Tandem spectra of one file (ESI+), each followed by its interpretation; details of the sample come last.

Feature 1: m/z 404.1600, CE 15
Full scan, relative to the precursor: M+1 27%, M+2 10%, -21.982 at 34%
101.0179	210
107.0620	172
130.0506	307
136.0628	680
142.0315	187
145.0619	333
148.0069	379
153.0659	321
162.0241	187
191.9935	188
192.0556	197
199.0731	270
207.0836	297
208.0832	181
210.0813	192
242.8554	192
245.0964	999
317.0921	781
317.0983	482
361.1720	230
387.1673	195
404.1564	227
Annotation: Fragments with one fitting formula: 130.0506 C5H8NO3+. Retention 234 s.

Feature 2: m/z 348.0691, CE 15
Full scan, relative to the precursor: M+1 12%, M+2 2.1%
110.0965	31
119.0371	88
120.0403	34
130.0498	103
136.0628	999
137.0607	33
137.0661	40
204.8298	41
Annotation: Likely formula C10H14N5O7P ([M+H]+, ion C10H15N5O7P+). Estimated probability 0.76. Retention 292 s.
Fragment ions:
  130.0498 C5H8NO3+

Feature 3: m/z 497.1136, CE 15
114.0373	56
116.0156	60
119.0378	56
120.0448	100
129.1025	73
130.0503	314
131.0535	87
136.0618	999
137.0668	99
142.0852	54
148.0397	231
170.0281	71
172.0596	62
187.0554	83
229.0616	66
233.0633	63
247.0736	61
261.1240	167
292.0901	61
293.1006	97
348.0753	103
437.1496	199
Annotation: Fragments with one fitting formula: 130.0503 C5H8NO3+, 129.1025 C6H13N2O+. The spectrum may be mixed. Retention 301 s.

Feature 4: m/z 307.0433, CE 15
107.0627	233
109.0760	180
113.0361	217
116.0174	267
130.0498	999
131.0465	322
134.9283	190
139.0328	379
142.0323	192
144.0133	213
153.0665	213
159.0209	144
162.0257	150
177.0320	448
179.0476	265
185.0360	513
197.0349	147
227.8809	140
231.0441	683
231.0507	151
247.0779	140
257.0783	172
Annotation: Fragments with one fitting formula: 153.0665 C7H9N2O2+, 130.0498 C5H8NO3+. The spectrum may be mixed. Retention 151 s.

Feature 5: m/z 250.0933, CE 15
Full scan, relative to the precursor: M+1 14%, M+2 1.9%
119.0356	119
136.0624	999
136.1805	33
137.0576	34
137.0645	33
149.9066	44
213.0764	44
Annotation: Tentative composition C10H12N5O3+. This ion alone may not settle the call. Estimated probability 0.80. Retention 225 s.
Fragment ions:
  119.0356 C5H3N4+ (loss of C5H9NO3)
  136.0624 C5H6N5+ (loss of C5H6O3)

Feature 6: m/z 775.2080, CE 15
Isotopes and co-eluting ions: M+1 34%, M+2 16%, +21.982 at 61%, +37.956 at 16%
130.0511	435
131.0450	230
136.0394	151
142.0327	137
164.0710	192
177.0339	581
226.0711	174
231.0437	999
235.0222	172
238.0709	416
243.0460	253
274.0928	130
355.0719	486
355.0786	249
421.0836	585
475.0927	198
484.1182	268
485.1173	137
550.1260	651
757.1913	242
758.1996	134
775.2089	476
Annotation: Tentative composition C26H43N6O17S2+. Estimated probability 0.59. Retention 146 s.
Fragment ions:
  130.0511 C5H8NO3+
  131.0450 C4H7N2O3+
  136.0394 C7H6NO2+
  142.0327 C6H8NOS+
  164.0710 C9H10NO2+
  226.0711 C10H12NO5+
  238.0709 C11H12NO5+
  775.2089 C26H43N6O17S2+ (precursor)
Chance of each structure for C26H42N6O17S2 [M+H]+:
  NC(CCC(=O)NC(CSSCC(NC(=O)CCC(NCC(=O)C(O)C(O)C(O)CO)C(=O)O)C(=O)NCC(=O)O)C(=O)NCC(=O)O)C(=O)O (in silico) 0.17
  other 0.83

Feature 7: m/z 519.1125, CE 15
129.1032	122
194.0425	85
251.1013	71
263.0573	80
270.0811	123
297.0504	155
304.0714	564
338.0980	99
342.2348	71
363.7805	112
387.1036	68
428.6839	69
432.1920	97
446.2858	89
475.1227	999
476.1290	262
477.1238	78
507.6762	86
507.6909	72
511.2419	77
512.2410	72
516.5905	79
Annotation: Reads as iron adduct ion (FeC18H29N3O11+). A better scan would help confirm this. Estimated probability 0.72. The spectrum may be mixed. Retention 311 s.

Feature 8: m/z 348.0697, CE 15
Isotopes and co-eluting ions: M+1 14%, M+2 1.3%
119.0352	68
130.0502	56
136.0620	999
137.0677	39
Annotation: Likely adenosine 5'-monophosphate, Nc1ncnc2c1ncn2C1OC(COP(=O)(O)O)C(O)C1O or a close isomer (C10H14N5O7P, [M+H]+). Estimated probability 0.83. Retention 260 s.
Fragment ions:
  119.0352 C5H3N4+
  130.0502 C5H8NO3+
  136.0620 C5H6N5+
Chance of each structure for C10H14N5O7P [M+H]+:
  adenosine 5'-monophosphate, Nc1ncnc2c1ncn2C1OC(COP(=O)(O)O)C(O)C1O 0.28
  3'-AMP, Nc1ncnc2c1ncn2C1OC(CO)C(OP(=O)(O)O)C1O 0.05
  2'-Adenylic acid, Nc1ncnc2c1ncn2C1OC(CO)C(O)C1OP(=O)(O)O 0.04
  other 0.63

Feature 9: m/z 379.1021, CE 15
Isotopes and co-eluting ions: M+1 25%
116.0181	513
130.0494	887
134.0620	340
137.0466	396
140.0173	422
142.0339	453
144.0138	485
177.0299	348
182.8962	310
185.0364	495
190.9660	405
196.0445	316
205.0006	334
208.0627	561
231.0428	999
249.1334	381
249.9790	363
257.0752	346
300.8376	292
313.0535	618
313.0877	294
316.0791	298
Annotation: Likely multiply charged ion. This ion alone may not settle the call. Estimated probability 0.90. Retention 154 s.

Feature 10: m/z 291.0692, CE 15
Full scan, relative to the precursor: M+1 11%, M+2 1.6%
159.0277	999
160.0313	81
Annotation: Tentative composition C10H12N4NaO5+. A better scan would help confirm this. Estimated probability 0.83. Retention 156 s.
Fragment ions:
  159.0277 C5H4N4NaO+ (loss of C5H8O4)
Chance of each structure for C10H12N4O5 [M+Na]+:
  Inosine, O=c1nc[nH]c2c1ncn2C1OC(CO)C(O)C1O 0.28
  O=c1ncn(C2OC(CO)C(O)C2O)c2nc[nH]c12 0.03
  other 0.69

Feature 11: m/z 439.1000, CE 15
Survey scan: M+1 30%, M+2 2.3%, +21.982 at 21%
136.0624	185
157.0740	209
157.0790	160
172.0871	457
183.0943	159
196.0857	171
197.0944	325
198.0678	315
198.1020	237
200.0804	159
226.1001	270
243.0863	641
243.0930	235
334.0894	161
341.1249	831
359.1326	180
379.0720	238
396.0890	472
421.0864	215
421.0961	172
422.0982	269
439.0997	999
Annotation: Composition C17H20N4O8P+; not identified further. Retention 227 s.

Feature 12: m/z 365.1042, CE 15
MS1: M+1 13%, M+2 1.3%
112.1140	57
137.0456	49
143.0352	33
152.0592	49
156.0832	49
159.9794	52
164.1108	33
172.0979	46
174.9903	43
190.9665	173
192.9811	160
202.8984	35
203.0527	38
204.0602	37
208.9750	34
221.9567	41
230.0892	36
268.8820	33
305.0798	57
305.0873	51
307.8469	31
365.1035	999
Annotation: Losses from the precursor: C6H10O5 to 203.0527. Fragments with one fitting formula: 172.0979 C8H14NO3+. Retention 154 s.

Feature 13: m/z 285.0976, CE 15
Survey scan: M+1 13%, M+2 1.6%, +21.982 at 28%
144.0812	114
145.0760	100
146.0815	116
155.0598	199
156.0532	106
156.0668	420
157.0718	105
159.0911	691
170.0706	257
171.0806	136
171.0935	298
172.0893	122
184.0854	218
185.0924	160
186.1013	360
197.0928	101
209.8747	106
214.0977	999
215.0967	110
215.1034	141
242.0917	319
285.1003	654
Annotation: Fragments with one fitting formula: 146.0815 C6H12NO3+, 145.0760 C9H9N2+, 144.0812 C10H10N+. Retention 377 s.

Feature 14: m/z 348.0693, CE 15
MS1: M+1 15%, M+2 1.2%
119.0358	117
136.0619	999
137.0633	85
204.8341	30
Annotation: Tentatively adenosine 5'-monophosphate, Nc1ncnc2c1ncn2C1OC(COP(=O)(O)O)C(O)C1O or a related isomer (C10H14N5O7P, [M+H]+). A better scan would help confirm this. Estimated probability 0.54. Retention 366 s.
Fragment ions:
  119.0358 C5H3N4+
  136.0619 C5H6N5+

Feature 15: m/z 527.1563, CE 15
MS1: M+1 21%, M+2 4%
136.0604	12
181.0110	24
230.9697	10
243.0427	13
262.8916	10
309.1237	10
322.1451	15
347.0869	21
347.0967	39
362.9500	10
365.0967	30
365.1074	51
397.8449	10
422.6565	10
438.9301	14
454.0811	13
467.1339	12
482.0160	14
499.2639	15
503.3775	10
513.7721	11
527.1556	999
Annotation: Losses from the precursor: C6H10O5 to 365.1074, C6H12O6 to 347.0967. Retention 155 s.

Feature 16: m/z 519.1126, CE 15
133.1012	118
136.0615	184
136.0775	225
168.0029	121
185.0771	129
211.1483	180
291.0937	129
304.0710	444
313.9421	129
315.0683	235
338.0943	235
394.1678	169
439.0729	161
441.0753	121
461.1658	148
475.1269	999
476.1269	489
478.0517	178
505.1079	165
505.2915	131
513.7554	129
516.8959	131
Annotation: Reads as iron adduct ion (FeC18H29N3O11+). A better scan would help confirm this. Estimated probability 0.71. The spectrum may be mixed. Retention 328 s.

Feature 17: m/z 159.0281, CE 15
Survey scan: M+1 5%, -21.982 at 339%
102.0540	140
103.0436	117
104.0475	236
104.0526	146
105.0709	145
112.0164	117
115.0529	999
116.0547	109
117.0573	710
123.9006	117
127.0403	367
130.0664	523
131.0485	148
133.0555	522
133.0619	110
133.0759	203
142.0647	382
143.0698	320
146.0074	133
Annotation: Tentative composition C6H7O5+. A better scan would help confirm this. Some main peaks are unassigned, so the spectrum may be mixed. Retention 170 s.

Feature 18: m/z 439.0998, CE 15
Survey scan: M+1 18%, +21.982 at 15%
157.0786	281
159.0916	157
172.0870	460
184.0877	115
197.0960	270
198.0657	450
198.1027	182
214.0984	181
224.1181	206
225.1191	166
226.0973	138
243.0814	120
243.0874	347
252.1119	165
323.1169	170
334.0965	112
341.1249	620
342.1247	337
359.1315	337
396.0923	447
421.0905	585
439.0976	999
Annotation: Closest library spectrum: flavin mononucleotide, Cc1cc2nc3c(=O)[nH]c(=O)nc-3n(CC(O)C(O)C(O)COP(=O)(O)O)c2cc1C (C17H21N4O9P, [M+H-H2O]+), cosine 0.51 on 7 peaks; too weak to name it. Losses from the precursor: H2O to 421.0905, H3PO4 to 341.1249. Fragments with one fitting formula: 172.0870 C10H10N3+, 159.0916 C10H11N2+. Often a marker: 159.0916 (tryptophan immonium); isomers are possible. Retention 260 s.

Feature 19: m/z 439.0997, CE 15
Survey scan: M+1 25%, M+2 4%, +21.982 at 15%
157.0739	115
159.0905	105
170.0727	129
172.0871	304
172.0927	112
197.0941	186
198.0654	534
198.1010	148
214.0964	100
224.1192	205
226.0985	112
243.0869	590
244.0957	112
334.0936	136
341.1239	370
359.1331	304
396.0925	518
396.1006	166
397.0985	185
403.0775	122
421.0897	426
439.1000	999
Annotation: Likely formula C17H19N4O8P ([M+H]+, ion C17H20N4O8P+). Retention 242 s.

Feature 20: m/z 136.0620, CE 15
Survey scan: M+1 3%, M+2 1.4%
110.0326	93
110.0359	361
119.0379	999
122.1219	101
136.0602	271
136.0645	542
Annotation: Composition C5H6N5+; not identified further. A better scan would help confirm this. Retention 219 s.

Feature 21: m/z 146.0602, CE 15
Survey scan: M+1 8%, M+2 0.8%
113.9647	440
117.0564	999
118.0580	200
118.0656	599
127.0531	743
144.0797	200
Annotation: Composition C9H8NO+; not identified further. A better scan would help confirm this. Retention 252 s.

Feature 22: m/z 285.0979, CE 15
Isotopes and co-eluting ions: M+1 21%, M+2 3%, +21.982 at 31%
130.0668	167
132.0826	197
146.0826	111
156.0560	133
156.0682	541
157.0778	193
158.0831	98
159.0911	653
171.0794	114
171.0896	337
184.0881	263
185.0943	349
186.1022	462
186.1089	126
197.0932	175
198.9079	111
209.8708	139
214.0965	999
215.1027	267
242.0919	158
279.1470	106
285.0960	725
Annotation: Losses from the precursor: C5H7NO3 to 156.0560. Fragments with one fitting formula: 156.0560 C9H6N3+. Retention 359 s.

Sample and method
Instrument: Waters SYNAPT G2-S
